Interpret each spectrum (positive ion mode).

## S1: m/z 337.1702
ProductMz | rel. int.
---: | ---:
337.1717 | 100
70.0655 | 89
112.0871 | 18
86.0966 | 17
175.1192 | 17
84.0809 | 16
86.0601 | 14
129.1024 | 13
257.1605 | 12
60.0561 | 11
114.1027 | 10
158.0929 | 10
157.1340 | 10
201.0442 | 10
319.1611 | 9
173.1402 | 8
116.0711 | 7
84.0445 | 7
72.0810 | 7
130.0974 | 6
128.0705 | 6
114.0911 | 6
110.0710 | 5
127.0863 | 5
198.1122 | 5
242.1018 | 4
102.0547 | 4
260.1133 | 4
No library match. Candidate ion formulas, none certain: C16H25N4O2S+ (91% of fragment height). Small ions: 173.1402 C7H17N4O+, 158.0929 C6H12N3O2+, 157.1340 C8H17N2O+, 130.0974 C5H12N3O+, 129.1024 C6H13N2O+, 128.0705 C6H10NO2+, 127.0863 C6H11N2O+, 116.0711 C5H10NO2+, 114.1027 C5H12N3+, 114.0911 C6H12NO+, 112.0871 C5H10N3+, 110.0710 C5H8N3+, 86.0966 C5H12N+, 86.0601 C4H8NO+, 84.0809 C5H10N+, 84.0445 C4H6NO+, 72.0810 C4H10N+, 70.0655 C4H8N+. Retention 1.0 min.

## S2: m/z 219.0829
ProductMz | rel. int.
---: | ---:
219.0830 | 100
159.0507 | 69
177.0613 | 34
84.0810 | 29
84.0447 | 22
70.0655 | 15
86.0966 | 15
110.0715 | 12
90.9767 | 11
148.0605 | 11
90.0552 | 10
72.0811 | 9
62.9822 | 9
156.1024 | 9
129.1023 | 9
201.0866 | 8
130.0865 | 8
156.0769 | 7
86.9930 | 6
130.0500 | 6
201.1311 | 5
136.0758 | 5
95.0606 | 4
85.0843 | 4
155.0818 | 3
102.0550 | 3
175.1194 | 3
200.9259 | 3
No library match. No confident formula. Retention 1.0 min.

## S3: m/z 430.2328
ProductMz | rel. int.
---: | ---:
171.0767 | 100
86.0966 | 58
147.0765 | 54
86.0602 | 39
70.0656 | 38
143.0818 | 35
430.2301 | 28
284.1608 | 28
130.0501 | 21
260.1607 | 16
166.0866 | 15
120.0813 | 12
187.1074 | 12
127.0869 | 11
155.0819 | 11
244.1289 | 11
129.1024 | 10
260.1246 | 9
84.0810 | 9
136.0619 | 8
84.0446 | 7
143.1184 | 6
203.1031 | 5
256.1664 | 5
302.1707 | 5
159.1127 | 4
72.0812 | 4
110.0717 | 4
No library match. No confident formula. Small ions: 171.0767 C7H11N2O3+, 166.0866 C9H12NO2+, 155.0819 C7H11N2O2+, 147.0765 C5H11N2O3+, 143.1184 C7H15N2O+, 143.0818 C6H11N2O2+, 136.0619 C5H6N5+, 130.0501 C5H8NO3+, 129.1024 C6H13N2O+, 127.0869 C6H11N2O+, 120.0813 C8H10N+, 86.0966 C5H12N+, 86.0602 C4H8NO+, 84.0810 C5H10N+, 84.0446 C4H6NO+, 70.0656 C4H8N+. Retention 1.6 min.

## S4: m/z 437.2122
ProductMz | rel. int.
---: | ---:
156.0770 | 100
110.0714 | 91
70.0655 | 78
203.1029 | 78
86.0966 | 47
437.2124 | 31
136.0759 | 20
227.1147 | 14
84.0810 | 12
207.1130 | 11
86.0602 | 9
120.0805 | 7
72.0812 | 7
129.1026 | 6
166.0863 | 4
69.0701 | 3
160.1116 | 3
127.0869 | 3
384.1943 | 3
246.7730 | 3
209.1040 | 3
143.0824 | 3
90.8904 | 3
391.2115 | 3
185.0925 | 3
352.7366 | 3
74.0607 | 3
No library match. No confident formula. Small ions: 156.0770 C6H10N3O2+, 136.0759 C8H10NO+, 129.1026 C6H13N2O+, 120.0805 C8H10N+, 110.0714 C5H8N3+, 86.0966 C5H12N+, 86.0602 C4H8NO+, 84.0810 C5H10N+, 72.0812 C4H10N+, 70.0655 C4H8N+. Retention 1.7 min.

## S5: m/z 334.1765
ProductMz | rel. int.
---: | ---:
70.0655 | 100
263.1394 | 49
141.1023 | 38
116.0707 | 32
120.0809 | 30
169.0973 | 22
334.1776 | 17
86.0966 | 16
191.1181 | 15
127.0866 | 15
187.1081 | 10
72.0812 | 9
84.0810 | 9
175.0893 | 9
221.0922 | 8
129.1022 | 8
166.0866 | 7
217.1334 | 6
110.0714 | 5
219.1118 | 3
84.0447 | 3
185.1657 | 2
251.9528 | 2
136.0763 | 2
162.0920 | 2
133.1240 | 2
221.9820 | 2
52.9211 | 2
[M+H]+ of C17H23N3O4; a weak lead is Ala-Phe-Pro, CC(N)C(=O)NC(Cc1ccccc1)C(=O)N1CCCC1C(=O)O or something close to it. Estimated probability 0.52. Retention 3.9 min.
Candidates for C17H23N3O4 [M+H]+, with the chance of each: 0.26 Ala-Phe-Pro, CC(N)C(=O)NC(Cc1ccccc1)C(=O)N1CCCC1C(=O)O | 0.22 Ala-Pro-Phe, CC(N)C(=O)N1CCCC1C(=O)NC(Cc1ccccc1)C(=O)O | 0.52 not listed
Assigned peaks: 70.0655 = C4H8N+ | 72.0812 = C4H10N+ | 84.0810 = C5H10N+ | 86.0966 = C5H12N+ | 110.0714 = C5H8N3+ | 116.0707 = C5H10NO2+ | 120.0809 = C8H10N+ | 127.0866 = C6H11N2O+ | 129.1022 = C6H13N2O+ | 141.1023 = C7H13N2O+ (C10H11NO3 lost) | 166.0866 = C9H12NO2+ (C8H12N2O2 lost) | 169.0973 = C8H13N2O2+ (C9H11NO2 lost) | 187.1081 = C8H15N2O3+ (C9H9NO lost) | 191.1181 = C11H15N2O+ (C6H9NO3 lost) | 217.1334 = C13H17N2O+ (C4H7NO3 lost) | 221.0922 = C11H13N2O3+ (C6H11NO lost) | 263.1394 = C14H19N2O3+ (C3H5NO lost) | 334.1776 = C17H24N3O4+ precursor

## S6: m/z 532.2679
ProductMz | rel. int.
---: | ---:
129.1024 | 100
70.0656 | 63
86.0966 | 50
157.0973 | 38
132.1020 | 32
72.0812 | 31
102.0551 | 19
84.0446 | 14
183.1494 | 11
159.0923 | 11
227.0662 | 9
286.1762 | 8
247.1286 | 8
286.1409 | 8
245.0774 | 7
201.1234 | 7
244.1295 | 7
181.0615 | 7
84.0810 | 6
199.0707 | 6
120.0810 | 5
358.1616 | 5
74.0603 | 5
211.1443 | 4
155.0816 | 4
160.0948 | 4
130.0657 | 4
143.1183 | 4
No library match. No confident formula. Small ions: 159.0923 C10H11N2+, 157.0973 C7H13N2O2+, 132.1020 C6H14NO2+, 129.1024 C6H13N2O+, 120.0810 C8H10N+, 102.0551 C4H8NO2+, 86.0966 C5H12N+, 84.0810 C5H10N+, 84.0446 C4H6NO+, 74.0603 C3H8NO+, 72.0812 C4H10N+, 70.0656 C4H8N+. Retention 4.5 min.

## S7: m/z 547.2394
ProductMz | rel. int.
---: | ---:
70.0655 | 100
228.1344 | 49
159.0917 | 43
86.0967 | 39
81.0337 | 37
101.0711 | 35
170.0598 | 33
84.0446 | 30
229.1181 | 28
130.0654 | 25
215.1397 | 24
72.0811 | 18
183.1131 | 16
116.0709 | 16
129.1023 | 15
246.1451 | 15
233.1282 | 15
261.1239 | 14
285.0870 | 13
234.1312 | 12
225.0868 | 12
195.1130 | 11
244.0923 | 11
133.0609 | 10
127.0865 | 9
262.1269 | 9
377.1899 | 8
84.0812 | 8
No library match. No confident formula. Small ions: 159.0917 C10H11N2+, 130.0654 C9H8N+, 129.1023 C6H13N2O+, 127.0865 C6H11N2O+, 116.0709 C5H10NO2+, 101.0711 C4H9N2O+, 86.0967 C5H12N+, 84.0812 C5H10N+, 84.0446 C4H6NO+, 81.0337 C5H5O+, 72.0811 C4H10N+, 70.0655 C4H8N+. Retention 4.6 min.

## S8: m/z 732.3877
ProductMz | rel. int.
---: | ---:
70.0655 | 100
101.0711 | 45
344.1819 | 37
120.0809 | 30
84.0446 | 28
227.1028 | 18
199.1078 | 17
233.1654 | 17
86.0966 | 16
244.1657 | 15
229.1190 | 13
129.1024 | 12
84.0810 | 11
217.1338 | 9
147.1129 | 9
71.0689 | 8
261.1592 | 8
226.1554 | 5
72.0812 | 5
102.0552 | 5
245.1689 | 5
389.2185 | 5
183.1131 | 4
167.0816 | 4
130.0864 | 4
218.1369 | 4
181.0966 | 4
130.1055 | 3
[M+Na]+ of C33H55N7O10; a weak lead is CC(C)CC(NC(=O)C(NC(=O)C1CCCN1C(=O)C(N)CCC(=O)O)C(C)C)C(=O)NCC(=O)N1CCCC1C(=O)NC(C(=O)O)C(C)C or something close to it. This ion alone may not settle the call. Estimated probability 0.52. Retention 5.6 min.
Assigned peaks: 70.0655 = C4H8N+ | 72.0812 = C4H10N+ | 84.0446 = C4H6NO+ | 84.0810 = C5H10N+ | 86.0966 = C5H12N+ | 101.0711 = C4H9N2O+ | 102.0552 = C4H8NO2+ | 120.0809 = C8H10N+ | 129.1024 = C6H13N2O+ | 147.1129 = C6H15N2O2+ | 167.0816 = C8H11N2O2+ | 183.1131 = C9H15N2O2+ | 199.1078 = C9H15N2O3+ | 217.1338 = C13H17N2O+ | 226.1554 = C11H20N3O2+ | 233.1654 = C14H21N2O+ | 244.1657 = C11H22N3O3+ | 261.1592 = C15H21N2O2+

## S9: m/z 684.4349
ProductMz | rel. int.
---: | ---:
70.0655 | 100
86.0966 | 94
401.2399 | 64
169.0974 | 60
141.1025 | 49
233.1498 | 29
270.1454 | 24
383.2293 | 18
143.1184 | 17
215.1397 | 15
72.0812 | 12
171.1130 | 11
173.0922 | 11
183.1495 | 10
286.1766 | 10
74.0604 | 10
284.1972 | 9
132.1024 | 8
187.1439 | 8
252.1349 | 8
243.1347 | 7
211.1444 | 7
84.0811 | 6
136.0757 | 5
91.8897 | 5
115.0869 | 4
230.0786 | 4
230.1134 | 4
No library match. No confident formula. Small ions: 173.0922 C7H13N2O3+, 171.1130 C8H15N2O2+, 169.0974 C8H13N2O2+, 143.1184 C7H15N2O+, 141.1025 C7H13N2O+, 136.0757 C8H10NO+, 132.1024 C6H14NO2+, 86.0966 C5H12N+, 84.0811 C5H10N+, 74.0604 C3H8NO+, 72.0812 C4H10N+, 70.0655 C4H8N+. Retention 6.2 min.

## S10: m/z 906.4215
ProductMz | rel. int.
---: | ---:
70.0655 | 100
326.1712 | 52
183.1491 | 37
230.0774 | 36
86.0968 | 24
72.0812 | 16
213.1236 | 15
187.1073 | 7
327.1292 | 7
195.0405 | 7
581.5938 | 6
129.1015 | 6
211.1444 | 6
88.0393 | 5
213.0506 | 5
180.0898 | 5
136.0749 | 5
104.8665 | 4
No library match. No confident formula. Small ions: 88.0393 C3H6NO2+, 86.0968 C5H12N+, 72.0812 C4H10N+, 70.0655 C4H8N+. Retention 6.7 min.

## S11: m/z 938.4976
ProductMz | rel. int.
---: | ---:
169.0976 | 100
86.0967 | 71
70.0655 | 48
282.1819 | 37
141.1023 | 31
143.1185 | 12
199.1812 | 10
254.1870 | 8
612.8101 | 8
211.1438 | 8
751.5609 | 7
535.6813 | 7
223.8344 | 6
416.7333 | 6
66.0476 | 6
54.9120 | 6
Best ion formula, uncertain: C46H68N9O12+. This ion alone may not settle the call. Estimated probability 0.55. Retention 7.4 min.
Assigned peaks: 70.0655 = C4H8N+ | 86.0967 = C5H12N+ | 141.1023 = C7H13N2O+ | 143.1185 = C7H15N2O+ | 169.0976 = C8H13N2O2+ | 199.1812 = C11H23N2O+ | 211.1438 = C11H19N2O2+ | 254.1870 = C13H24N3O2+ | 282.1819 = C14H24N3O3+

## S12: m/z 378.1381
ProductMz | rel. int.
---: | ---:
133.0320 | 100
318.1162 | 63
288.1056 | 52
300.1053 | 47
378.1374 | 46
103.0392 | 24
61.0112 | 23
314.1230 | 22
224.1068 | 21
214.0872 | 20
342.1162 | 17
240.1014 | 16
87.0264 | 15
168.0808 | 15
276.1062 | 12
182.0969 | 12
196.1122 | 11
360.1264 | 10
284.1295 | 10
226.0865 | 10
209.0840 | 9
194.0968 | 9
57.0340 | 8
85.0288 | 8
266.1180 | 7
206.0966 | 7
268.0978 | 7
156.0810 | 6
Ion C19H24NO5S+, likely [M+H]+ of C19H23NO5S; structure open. Estimated probability 0.78. Retention 8.5 min.
Assigned peaks: 57.0340 = C3H5O+ | 61.0112 = C2H5S+ | 85.0288 = C4H5O2+ | 87.0264 = C4H7S+ | 103.0392 = C4H7O3+ | 133.0320 = C5H9O2S+ | 156.0810 = C11H10N+ | 168.0808 = C12H10N+ | 182.0969 = C13H12N+ (C6H12O5S lost) | 194.0968 = C14H12N+ (C5H12O5S lost) | 196.1122 = C14H14N+ (C5H10O5S lost) | 206.0966 = C15H12N+ (C4H12O5S lost) | 209.0840 = C8H17O4S+ (C11H7NO lost) | 214.0872 = C13H12NO2+ (C6H12O3S lost) | 224.1068 = C15H14NO+ (C4H10O4S lost) | 226.0865 = C14H12NO2+ (C5H12O3S lost) | 240.1014 = C15H14NO2+ (C4H10O3S lost) | 266.1180 = C17H16NO2+ (C2H8O3S lost) | 268.0978 = C16H14NO3+ (C3H10O2S lost) | 276.1062 = C15H18NO2S+ (C4H6O3 lost) | 288.1056 = C16H18NO2S+ (C3H6O3 lost) | 300.1053 = C17H18NO2S+ (C2H6O3 lost) | 318.1162 = C17H20NO3S+ (C2H4O2 lost) | 342.1162 = C19H20NO3S+ (2 H2O lost) | 360.1264 = C19H22NO4S+ (H2O lost) | 378.1374 = C19H24NO5S+ precursor

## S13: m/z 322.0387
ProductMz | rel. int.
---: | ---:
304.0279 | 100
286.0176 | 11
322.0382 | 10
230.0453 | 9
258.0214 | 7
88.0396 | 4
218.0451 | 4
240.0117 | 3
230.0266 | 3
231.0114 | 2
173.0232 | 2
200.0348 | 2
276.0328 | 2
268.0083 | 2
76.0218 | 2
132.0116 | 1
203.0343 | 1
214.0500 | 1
Ion C14H12NO6S+, likely [M+H]+ of C14H11NO6S; structure open. Estimated probability 0.86. Retention 8.9 min.
Assigned peaks: 88.0396 = C3H6NO2+ | 230.0453 = C12H8NO4+ (C2H4O2S lost) | 258.0214 = C13H8NO3S+ (CH2O2 + H2O lost) | 286.0176 = C14H8NO4S+ (2 H2O lost) | 304.0279 = C14H10NO5S+ (H2O lost) | 322.0382 = C14H12NO6S+ precursor

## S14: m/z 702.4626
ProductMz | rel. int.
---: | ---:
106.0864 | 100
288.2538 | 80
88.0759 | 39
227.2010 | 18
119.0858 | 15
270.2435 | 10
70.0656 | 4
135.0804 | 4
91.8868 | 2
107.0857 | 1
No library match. Candidate ion formulas, none certain: C33H68NO14+ (97% of fragment height). Small ions: 119.0858 C9H11+, 106.0864 C4H12NO2+, 88.0759 C4H10NO+. Retention 11.1 min.

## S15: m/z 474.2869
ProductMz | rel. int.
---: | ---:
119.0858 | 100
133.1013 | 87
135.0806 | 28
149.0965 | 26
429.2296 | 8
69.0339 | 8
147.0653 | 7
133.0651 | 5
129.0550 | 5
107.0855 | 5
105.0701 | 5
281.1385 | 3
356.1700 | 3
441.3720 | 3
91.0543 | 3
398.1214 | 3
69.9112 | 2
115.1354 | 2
Best ion formula, uncertain: C27H40NO6+. Estimated probability 0.81. Retention 11.4 min.
Assigned peaks: 69.0339 = C4H5O+ | 105.0701 = C8H9+ | 107.0855 = C8H11+ | 119.0858 = C9H11+ | 129.0550 = C6H9O3+ | 133.0651 = C9H9O+ | 133.1013 = C10H13+ | 135.0806 = C9H11O+ | 147.0653 = C6H11O4+ | 149.0965 = C10H13O+

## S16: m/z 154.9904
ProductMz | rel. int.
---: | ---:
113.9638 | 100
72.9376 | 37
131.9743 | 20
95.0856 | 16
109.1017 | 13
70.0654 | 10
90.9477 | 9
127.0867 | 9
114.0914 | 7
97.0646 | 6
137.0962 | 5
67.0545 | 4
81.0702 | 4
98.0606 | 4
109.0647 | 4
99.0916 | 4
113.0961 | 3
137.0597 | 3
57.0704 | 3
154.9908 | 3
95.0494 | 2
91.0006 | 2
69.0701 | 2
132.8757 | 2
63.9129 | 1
Probably not a sample metabolite as such: iron adduct ion, FeC4H7N2O+. Estimated probability 0.96. Retention 11.5 min.

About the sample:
Source: Bacteroides thetaiotaomicron
Mass spectrometer: Q Exactive
Preparation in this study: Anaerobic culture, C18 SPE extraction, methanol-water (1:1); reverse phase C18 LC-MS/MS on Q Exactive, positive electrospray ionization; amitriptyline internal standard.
Strain: VPI-5482
Time: 0 h
Extract: C18 SPE, methanol-water (1:1)
Method: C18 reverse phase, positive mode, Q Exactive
Treatment: Fries extract
Medium: PSB
Title: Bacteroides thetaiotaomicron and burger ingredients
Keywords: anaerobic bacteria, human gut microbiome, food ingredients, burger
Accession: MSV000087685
